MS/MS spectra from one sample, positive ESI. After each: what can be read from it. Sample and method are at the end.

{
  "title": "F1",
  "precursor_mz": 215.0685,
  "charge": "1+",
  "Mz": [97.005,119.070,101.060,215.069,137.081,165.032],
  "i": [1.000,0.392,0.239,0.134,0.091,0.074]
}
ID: Ion formula probably C6H16O6P+. Likely class: Organic phosphonic acids and derivatives. Confidence 0.68. RT = 2.3 min.
Peaks: 215.069 = precursor; 165.032 = C5H10O4P+ (CH6O2 lost); 119.070 = C5H11O3+ (CH5O3P lost); 101.060 = C5H9O2+; 97.005 = CH6O3P+

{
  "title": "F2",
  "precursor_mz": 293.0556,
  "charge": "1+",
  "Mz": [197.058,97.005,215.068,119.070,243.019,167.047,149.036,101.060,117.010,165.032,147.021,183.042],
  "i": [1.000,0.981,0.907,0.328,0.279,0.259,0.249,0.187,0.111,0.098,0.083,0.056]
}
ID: Ion formula probably C7H19O8P2+. This ion alone may not settle the call. Confidence 0.71. RT = 2.4 min.
Peaks: 243.019 = C6H13O6P2+ (CH6O2 lost); 197.058 = C6H14O5P+ (CH5O3P lost); 183.042 = C5H12O5P+; 167.047 = C5H12O4P+; 165.032 = C5H10O4P+; 149.036 = C5H10O3P+; 147.021 = C5H8O3P+; 119.070 = C5H11O3+; 101.060 = C5H9O2+; 97.005 = CH6O3P+

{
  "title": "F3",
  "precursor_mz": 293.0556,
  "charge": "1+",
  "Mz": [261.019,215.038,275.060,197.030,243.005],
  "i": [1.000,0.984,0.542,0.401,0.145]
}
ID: Ion formula probably C7H19O8P2+. This ion alone may not settle the call. Some main peaks are unassigned, so the spectrum may be mixed. RT = 2.4 min

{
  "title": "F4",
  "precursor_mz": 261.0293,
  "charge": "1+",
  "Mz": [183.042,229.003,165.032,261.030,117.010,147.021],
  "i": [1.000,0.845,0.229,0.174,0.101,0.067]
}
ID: Reads as metal adduct ion. Confidence 0.72. RT = 2.4 min

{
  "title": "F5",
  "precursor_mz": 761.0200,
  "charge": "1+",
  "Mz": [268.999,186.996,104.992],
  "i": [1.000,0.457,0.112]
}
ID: Likely salt cluster ion: C18H27O18Na10+. Confidence 0.85. RT = 2.7 min

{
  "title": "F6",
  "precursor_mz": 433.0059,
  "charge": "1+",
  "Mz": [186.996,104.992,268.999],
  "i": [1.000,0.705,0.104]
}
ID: Likely salt cluster ion: C10H15O10Na6+. Confidence 0.87. RT = 2.7 min

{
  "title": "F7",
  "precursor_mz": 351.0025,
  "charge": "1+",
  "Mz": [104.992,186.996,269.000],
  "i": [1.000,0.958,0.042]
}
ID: Likely salt cluster ion: C8H12O8Na5+. Confidence 0.97. RT = 2.7 min

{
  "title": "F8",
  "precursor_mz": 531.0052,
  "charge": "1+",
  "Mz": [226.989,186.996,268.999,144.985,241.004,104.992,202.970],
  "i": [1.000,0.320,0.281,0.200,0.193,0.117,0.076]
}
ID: Reads as inorganic or metal-containing ion. A better scan would help confirm this. Confidence 0.78. RT = 2.8 min

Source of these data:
Instrument: LTQ Velos ETD
Preparation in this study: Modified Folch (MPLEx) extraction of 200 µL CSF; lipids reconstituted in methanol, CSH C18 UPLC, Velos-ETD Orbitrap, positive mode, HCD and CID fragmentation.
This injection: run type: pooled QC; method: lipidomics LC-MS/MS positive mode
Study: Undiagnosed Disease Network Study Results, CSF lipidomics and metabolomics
